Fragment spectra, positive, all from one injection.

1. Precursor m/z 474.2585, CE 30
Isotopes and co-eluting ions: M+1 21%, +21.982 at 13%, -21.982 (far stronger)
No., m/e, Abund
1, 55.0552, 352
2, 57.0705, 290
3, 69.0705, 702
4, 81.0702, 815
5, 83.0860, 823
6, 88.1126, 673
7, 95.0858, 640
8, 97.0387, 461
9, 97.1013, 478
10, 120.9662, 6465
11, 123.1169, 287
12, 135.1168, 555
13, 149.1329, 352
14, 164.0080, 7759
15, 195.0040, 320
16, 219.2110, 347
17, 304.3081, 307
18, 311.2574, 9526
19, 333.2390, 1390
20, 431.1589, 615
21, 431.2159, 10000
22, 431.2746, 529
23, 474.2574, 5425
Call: Small ions: 135.1168 C10H15+, 95.0858 C7H11+, 88.1126 C5H14N+, 83.0860 C6H11+, 81.0702 C6H9+, 69.0705 C5H9+. Formula: undetermined. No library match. Observed at 525 s.

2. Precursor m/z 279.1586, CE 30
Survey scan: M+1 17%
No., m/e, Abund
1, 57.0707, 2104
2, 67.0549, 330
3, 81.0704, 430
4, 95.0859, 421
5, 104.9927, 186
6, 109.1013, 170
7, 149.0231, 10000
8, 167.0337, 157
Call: [M+H]+ of C16H22O4; a weak lead is Dibutyl phthalate, CCCCOC(=O)c1ccccc1C(=O)OCCCC or something close to it. (p = 0.67). Observed at 526 s.
Candidates for C16H22O4 [M+H]+, with the chance of each: Dibutyl phthalate, CCCCOC(=O)c1ccccc1C(=O)OCCCC 0.67; Diisobutyl phthalate, CC(C)COC(=O)c1ccccc1C(=O)OCC(C)C 0.08; something else 0.25
Peak assignments: 149.0231 C8H5O3+; 95.0859 C7H11+; 81.0704 C6H9+; 57.0707 C4H9+

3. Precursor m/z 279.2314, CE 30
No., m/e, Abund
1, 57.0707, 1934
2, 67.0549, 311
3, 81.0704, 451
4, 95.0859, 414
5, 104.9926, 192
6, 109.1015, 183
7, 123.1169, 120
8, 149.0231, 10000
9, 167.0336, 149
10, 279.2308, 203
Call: Composition C18H31O2+; not identified further. Much of the strong signal is not assigned to this ion. The spectrum may be mixed. Observed at 528 s.

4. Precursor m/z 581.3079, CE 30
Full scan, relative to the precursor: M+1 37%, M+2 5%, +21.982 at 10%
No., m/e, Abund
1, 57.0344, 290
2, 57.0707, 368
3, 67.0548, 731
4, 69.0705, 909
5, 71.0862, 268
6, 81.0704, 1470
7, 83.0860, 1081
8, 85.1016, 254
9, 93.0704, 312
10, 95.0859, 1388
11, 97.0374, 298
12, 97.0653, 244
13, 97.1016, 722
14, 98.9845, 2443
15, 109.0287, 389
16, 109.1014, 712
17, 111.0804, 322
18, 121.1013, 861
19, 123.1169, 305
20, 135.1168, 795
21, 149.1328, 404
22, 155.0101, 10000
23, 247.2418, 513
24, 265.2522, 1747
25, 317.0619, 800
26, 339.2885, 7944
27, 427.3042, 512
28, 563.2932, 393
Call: Tentatively the lipid LPI 18:1 (C27H51O12P, [M+H-H2O]+). (p = 0.55). Observed at 528 s.
Peak assignments: 247.2418 C18H31+; 155.0101 C3H8O5P+; 149.1328 C11H17+; 135.1168 C10H15+; 121.1013 C9H13+; 109.1014 C8H13+; 98.9845 H4O4P+; 97.1016 C7H13+; 95.0859 C7H11+; 83.0860 C6H11+; 81.0704 C6H9+; 69.0705 C5H9+; 67.0548 C5H7+

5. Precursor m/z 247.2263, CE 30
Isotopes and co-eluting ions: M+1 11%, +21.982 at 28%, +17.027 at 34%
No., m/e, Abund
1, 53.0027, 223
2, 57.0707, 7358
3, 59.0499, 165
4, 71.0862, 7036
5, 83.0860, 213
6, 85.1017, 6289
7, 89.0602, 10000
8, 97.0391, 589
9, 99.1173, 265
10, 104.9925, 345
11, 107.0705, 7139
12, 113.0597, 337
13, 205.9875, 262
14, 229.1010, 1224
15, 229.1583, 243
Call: [M+H]+ of C14H30O3; a weak lead is 2-(2-decoxyethoxy)ethanol, CCCCCCCCCCOCCOCCO or something close to it. Likely class: Organooxygen compounds. (p = 0.69). Observed at 530 s.
Candidates for C14H30O3 [M+H]+, with the chance of each: 2-(2-decoxyethoxy)ethanol, CCCCCCCCCCOCCOCCO 0.69; something else 0.31
Peak assignments: 107.0705 C4H11O3+; 85.1017 C6H13+; 71.0862 C5H11+; 57.0707 C4H9+

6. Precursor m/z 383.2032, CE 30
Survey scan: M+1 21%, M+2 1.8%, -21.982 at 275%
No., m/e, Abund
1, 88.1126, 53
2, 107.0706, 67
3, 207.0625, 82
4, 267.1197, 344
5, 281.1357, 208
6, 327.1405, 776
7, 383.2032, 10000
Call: Composition C18H32NaO7+; not identified further. Observed at 532 s.

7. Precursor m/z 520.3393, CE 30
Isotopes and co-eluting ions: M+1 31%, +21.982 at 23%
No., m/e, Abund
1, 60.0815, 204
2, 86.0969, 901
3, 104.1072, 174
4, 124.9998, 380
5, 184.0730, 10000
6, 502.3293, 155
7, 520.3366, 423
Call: Ion C26H51NO7P+, likely [M+H]+ of C26H50NO7P; structure open. Likely class: Glycerophospholipids. (p = 0.95). Observed at 534 s.
Peak assignments: 520.3366 precursor; 184.0730 C5H15NO4P+; 86.0969 C5H12N+

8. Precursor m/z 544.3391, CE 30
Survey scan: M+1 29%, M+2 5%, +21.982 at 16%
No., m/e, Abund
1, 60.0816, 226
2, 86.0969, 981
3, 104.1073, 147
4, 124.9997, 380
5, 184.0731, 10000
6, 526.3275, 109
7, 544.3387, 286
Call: Tentatively the lipid LPC 20:4 (C28H50NO7P, [M+H]+). (p = 0.53). Observed at 536 s.
Peak assignments: 544.3387 precursor; 184.0731 C5H15NO4P+; 86.0969 C5H12N+

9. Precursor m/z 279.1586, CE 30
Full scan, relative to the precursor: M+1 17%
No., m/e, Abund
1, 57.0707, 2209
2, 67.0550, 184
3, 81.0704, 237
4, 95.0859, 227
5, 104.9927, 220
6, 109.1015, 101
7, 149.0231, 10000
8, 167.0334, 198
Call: [M+H]+ of C16H22O4; a weak lead is Dibutyl phthalate, CCCCOC(=O)c1ccccc1C(=O)OCCCC or something close to it. (p = 0.67). Observed at 536 s.
Candidates for C16H22O4 [M+H]+, with the chance of each: Dibutyl phthalate, CCCCOC(=O)c1ccccc1C(=O)OCCCC 0.67; Diisobutyl phthalate, CC(C)COC(=O)c1ccccc1C(=O)OCC(C)C 0.08; something else 0.25
Peak assignments: 149.0231 C8H5O3+; 57.0707 C4H9+

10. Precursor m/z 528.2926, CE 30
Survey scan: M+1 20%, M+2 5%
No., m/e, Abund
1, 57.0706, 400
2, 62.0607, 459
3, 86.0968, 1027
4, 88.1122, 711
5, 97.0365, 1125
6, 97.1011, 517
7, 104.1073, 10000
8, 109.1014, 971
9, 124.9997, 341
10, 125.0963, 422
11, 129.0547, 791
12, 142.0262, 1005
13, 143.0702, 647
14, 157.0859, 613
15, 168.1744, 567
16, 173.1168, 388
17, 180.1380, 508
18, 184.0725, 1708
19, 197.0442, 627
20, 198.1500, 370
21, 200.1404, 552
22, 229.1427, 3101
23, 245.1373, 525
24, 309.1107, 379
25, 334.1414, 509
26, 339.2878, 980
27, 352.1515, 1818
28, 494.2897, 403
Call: Small ions: 157.0859 C8H13O3+, 129.0547 C6H9O3+, 109.1014 C8H13+, 104.1073 C5H14NO+, 97.1011 C7H13+, 88.1122 C5H14N+, 86.0968 C5H12N+. Commonly read as 104.1073 (choline), though other structures fit. Formula: undetermined. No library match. Observed at 540 s.

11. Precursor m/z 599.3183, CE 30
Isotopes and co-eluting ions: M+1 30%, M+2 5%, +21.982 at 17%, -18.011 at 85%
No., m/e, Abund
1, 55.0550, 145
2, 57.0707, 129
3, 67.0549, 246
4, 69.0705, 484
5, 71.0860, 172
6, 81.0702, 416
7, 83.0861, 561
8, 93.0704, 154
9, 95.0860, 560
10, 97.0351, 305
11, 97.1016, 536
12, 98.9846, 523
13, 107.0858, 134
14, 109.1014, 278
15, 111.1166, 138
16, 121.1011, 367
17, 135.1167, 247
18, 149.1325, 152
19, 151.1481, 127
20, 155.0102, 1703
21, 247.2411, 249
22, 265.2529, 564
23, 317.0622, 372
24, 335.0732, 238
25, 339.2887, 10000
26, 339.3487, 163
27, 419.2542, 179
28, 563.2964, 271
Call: Composition C27H52O12P+; not identified further. Observed at 542 s.

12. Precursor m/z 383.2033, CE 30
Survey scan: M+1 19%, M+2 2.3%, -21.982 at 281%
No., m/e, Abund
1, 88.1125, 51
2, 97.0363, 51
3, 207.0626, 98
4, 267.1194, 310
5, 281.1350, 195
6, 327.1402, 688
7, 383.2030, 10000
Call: Composition C18H32NaO7+; not identified further. This scan alone may not settle the call. Observed at 542 s.

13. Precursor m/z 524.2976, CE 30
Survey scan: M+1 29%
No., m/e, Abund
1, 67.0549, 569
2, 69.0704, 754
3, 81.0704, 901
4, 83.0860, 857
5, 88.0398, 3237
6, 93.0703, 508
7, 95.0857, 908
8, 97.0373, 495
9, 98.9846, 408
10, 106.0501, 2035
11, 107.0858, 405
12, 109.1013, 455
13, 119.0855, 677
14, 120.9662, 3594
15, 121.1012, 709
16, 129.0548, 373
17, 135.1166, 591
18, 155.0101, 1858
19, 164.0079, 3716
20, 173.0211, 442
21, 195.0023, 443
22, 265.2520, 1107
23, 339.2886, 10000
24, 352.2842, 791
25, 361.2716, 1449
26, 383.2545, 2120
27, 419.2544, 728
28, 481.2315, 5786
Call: Composition C24H47NO9P+; not identified further. Observed at 545 s.

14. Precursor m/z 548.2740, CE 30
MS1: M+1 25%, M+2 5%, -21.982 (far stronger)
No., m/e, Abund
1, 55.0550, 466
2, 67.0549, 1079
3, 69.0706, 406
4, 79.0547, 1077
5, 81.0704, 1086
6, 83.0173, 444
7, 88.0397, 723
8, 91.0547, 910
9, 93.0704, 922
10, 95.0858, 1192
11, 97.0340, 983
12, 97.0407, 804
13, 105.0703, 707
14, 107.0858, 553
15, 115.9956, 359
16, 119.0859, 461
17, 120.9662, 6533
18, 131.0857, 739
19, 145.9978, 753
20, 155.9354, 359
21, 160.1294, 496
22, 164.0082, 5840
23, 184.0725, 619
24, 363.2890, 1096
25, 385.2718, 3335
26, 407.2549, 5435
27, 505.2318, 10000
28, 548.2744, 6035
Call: Composition C27H44NNaO7P+; not identified further. Observed at 545 s.

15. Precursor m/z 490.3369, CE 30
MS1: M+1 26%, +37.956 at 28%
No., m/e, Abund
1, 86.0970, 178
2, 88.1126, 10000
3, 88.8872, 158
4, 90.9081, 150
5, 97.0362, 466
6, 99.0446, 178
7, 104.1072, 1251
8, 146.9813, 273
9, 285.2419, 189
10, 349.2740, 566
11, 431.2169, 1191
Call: Ranked ion formulas (unconfirmed): C25H48NO8+ (score 0.85, explains 63%). If C25H48NO8+: assigned ions: 349.2740 C22H37O3+, 104.1072 C5H14NO+, 88.1126 C5H14N+. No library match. Observed at 546 s.

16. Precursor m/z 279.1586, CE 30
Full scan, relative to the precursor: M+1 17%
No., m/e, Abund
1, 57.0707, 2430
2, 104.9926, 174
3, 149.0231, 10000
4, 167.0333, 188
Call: Ion C16H23O4+, likely [M+H]+ of C16H22O4; structure open. Likely class: Benzene and substituted derivatives. (p = 1.00). Observed at 547 s.
Candidates for C16H22O4 [M+H]+, with the chance of each: Dibutyl phthalate, CCCCOC(=O)c1ccccc1C(=O)OCCCC 0.30; Diisobutyl phthalate, CC(C)COC(=O)c1ccccc1C(=O)OCC(C)C 0.11; something else 0.59
Peak assignments: 149.0231 C8H5O3+; 57.0707 C4H9+

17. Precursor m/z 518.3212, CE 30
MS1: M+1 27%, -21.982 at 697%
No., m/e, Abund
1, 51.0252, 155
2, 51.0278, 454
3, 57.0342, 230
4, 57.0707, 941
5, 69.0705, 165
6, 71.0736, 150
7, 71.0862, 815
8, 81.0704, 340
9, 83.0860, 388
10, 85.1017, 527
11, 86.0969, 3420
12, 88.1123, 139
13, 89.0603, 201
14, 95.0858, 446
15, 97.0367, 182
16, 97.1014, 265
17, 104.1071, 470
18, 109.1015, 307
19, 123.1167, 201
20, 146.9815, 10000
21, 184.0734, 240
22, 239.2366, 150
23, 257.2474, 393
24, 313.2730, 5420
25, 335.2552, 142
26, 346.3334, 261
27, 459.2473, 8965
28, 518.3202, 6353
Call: Likely the lipid LPC 16:0 (C24H50NO7P, [M+Na]+). Observed at 551 s.

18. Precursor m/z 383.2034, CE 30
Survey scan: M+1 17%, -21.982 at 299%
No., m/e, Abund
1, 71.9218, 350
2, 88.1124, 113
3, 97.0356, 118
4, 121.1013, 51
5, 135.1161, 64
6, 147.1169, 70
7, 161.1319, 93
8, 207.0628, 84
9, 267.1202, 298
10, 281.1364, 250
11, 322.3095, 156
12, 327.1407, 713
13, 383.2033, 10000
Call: Composition C18H32NaO7+; not identified further. Observed at 554 s.

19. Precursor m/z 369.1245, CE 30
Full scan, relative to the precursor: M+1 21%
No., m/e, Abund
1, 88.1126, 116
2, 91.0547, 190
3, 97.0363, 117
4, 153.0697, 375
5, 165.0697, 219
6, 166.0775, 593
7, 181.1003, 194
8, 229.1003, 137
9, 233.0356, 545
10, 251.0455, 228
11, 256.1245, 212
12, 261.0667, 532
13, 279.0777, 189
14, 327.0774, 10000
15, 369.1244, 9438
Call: Ion C21H22O4P+, likely [M+H]+ of C21H21O4P; structure open. Observed at 554 s.

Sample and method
Organism or sample type: Mus musculus
MS platform: Thermo Q Exactive Plus Orbitrap
Strain: N2A Piezo1 knockout cell line
Method: positive ionization, reversed phase lipidomics
Time: 48 hours after transfection
Material: Neuro2A cells
Run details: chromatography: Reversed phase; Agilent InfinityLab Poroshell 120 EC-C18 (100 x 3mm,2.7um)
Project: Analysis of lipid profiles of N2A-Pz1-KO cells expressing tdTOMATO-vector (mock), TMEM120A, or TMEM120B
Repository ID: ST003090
